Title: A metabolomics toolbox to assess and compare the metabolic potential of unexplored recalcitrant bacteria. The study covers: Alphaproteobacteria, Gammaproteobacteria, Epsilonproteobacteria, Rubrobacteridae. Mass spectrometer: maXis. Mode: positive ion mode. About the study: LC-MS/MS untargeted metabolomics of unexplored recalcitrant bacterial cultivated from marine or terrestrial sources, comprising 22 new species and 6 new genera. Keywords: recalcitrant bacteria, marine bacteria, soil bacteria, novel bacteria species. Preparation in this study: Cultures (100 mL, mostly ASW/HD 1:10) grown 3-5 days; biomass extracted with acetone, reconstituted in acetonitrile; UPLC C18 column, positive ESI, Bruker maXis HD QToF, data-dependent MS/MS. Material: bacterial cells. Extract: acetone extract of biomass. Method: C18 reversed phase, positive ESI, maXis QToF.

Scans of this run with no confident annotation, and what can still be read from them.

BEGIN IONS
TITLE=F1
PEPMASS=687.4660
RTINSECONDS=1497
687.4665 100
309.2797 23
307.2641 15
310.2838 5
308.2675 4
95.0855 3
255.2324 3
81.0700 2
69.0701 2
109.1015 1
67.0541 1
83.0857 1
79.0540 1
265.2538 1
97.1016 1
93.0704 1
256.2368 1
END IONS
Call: Low-mass fragments fit 109.1015 C8H13+, 95.0855 C7H11+, 83.0857 C6H11+, 81.0700 C6H9+, 69.0701 C5H9+, 67.0541 C5H7+.

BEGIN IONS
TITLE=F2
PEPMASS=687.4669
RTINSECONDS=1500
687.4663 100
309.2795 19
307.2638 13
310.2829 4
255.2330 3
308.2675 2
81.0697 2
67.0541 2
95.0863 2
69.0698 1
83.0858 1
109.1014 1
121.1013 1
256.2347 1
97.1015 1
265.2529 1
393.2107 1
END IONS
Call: Low-mass fragments fit 95.0863 C7H11+, 83.0858 C6H11+, 81.0697 C6H9+, 69.0698 C5H9+, 67.0541 C5H7+.

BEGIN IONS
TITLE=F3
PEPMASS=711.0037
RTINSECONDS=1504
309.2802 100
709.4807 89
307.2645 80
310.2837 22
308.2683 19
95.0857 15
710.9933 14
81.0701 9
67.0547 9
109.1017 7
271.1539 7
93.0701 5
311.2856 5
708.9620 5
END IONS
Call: Low-mass fragments fit 109.1017 C8H13+, 95.0857 C7H11+, 93.0701 C7H9+, 81.0701 C6H9+, 67.0547 C5H7+.

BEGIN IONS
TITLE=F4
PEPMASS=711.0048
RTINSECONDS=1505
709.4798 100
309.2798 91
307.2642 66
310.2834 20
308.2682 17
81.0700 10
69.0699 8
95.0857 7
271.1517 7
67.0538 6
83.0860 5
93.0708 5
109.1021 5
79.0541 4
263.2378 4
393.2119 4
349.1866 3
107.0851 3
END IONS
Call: Low-mass fragments fit 95.0857 C7H11+, 83.0860 C6H11+, 81.0700 C6H9+, 69.0699 C5H9+, 67.0538 C5H7+.

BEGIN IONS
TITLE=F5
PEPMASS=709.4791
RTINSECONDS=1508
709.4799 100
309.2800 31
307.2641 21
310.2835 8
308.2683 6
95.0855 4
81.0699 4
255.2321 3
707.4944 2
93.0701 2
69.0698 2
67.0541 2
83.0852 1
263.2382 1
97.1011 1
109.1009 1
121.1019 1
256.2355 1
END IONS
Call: Low-mass fragments fit 95.0855 C7H11+, 93.0701 C7H9+, 81.0699 C6H9+, 69.0698 C5H9+.

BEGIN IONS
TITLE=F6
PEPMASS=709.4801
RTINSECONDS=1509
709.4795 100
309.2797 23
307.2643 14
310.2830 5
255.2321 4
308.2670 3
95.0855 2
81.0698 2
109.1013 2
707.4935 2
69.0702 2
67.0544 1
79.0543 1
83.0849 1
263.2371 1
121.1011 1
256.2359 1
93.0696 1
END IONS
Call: Low-mass fragments fit 109.1013 C8H13+, 95.0855 C7H11+, 81.0698 C6H9+, 69.0702 C5H9+, 67.0544 C5H7+.

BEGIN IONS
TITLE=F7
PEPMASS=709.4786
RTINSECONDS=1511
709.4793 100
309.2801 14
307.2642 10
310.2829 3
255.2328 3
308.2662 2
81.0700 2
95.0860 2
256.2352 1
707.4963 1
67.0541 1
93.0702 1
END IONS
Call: Low-mass fragments fit 95.0860 C7H11+, 93.0702 C7H9+, 81.0700 C6H9+, 67.0541 C5H7+.

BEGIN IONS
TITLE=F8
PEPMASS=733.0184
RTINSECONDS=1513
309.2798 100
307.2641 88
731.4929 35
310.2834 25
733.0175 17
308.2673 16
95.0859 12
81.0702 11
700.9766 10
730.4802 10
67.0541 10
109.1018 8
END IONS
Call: Low-mass fragments fit 109.1018 C8H13+, 95.0859 C7H11+, 81.0702 C6H9+, 67.0541 C5H7+.

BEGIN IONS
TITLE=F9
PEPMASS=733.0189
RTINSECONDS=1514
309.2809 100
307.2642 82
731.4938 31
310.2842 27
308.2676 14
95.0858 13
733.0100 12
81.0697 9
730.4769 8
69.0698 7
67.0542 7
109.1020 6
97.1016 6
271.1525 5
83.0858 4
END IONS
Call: Low-mass fragments fit 109.1020 C8H13+, 97.1016 C7H13+, 95.0858 C7H11+, 81.0697 C6H9+, 69.0698 C5H9+, 67.0542 C5H7+.

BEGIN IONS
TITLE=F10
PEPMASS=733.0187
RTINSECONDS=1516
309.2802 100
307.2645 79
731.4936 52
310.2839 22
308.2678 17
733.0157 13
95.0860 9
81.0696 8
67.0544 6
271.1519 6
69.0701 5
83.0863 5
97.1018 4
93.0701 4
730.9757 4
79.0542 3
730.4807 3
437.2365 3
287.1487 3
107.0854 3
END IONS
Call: Low-mass fragments fit 95.0860 C7H11+, 81.0696 C6H9+, 69.0701 C5H9+, 67.0544 C5H7+.

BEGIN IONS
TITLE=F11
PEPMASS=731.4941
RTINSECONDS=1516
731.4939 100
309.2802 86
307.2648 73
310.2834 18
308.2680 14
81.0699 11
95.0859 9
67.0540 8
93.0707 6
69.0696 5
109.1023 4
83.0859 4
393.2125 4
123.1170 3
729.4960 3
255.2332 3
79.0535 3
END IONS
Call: Low-mass fragments fit 95.0859 C7H11+, 93.0707 C7H9+, 81.0699 C6H9+, 69.0696 C5H9+, 67.0540 C5H7+.

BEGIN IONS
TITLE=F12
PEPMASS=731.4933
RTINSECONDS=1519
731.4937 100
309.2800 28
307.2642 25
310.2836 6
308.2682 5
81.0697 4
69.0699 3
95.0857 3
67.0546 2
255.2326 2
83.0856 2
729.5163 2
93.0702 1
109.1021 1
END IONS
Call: Low-mass fragments fit 95.0857 C7H11+, 93.0702 C7H9+, 83.0856 C6H11+, 81.0697 C6H9+, 69.0699 C5H9+, 67.0546 C5H7+.

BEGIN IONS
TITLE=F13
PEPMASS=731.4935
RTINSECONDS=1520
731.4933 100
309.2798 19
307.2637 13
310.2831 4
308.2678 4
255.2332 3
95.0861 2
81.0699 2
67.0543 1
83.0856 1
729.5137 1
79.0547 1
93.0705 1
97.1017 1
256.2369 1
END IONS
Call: Low-mass fragments fit 95.0861 C7H11+, 83.0856 C6H11+, 81.0699 C6H9+, 79.0547 C6H7+, 67.0543 C5H7+.

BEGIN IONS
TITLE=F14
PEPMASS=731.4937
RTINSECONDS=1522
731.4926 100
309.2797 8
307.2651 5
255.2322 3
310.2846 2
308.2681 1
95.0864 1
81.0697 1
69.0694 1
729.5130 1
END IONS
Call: Low-mass fragments fit 95.0864 C7H11+, 81.0697 C6H9+, 69.0694 C5H9+.

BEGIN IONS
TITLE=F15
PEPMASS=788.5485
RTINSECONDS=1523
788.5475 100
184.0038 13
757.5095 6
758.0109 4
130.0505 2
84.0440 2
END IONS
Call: Low-mass fragments fit 130.0505 C5H8NO3+, 84.0440 C4H6NO+.

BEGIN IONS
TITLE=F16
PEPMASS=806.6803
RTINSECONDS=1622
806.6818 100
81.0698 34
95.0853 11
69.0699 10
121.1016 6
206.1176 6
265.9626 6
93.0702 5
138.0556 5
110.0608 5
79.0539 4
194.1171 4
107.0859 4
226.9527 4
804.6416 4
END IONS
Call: Low-mass fragments fit 138.0556 C7H8NO2+, 121.1016 C9H13+, 110.0608 C6H8NO+, 107.0859 C8H11+, 95.0853 C7H11+, 93.0702 C7H9+, 81.0698 C6H9+, 79.0539 C6H7+, 69.0699 C5H9+.

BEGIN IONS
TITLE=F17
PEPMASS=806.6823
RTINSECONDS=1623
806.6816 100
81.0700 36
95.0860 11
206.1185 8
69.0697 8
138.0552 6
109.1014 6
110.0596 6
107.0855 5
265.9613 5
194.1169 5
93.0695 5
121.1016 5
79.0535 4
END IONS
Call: Low-mass fragments fit 138.0552 C7H8NO2+, 121.1016 C9H13+, 109.1014 C8H13+, 107.0855 C8H11+, 95.0860 C7H11+, 93.0695 C7H9+, 81.0700 C6H9+, 79.0535 C6H7+, 69.0697 C5H9+.

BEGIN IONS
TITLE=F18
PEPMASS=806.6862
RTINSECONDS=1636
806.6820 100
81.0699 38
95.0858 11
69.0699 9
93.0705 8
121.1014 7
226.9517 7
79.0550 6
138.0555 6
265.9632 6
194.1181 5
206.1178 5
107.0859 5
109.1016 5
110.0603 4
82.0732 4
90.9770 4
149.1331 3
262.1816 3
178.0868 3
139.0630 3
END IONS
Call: Low-mass fragments fit 149.1331 C11H17+, 138.0555 C7H8NO2+, 121.1014 C9H13+, 110.0603 C6H8NO+, 109.1016 C8H13+, 107.0859 C8H11+, 95.0858 C7H11+, 93.0705 C7H9+, 81.0699 C6H9+, 79.0550 C6H7+, 69.0699 C5H9+.

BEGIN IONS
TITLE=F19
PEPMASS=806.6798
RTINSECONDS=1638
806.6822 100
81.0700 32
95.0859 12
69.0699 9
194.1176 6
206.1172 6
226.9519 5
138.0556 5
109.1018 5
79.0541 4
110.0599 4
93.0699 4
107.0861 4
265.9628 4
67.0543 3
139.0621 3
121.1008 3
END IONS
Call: Low-mass fragments fit 138.0556 C7H8NO2+, 121.1008 C9H13+, 109.1018 C8H13+, 107.0861 C8H11+, 95.0859 C7H11+, 93.0699 C7H9+, 81.0700 C6H9+, 79.0541 C6H7+, 69.0699 C5H9+, 67.0543 C5H7+.

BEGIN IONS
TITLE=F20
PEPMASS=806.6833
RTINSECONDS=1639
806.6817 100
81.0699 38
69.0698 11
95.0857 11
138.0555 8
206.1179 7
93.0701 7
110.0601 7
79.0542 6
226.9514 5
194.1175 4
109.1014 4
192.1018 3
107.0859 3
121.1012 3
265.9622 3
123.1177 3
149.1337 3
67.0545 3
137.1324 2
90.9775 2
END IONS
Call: Low-mass fragments fit 138.0555 C7H8NO2+, 137.1324 C10H17+, 123.1177 C9H15+, 121.1012 C9H13+, 109.1014 C8H13+, 107.0859 C8H11+, 95.0857 C7H11+, 93.0701 C7H9+, 81.0699 C6H9+, 79.0542 C6H7+, 69.0698 C5H9+, 67.0545 C5H7+.
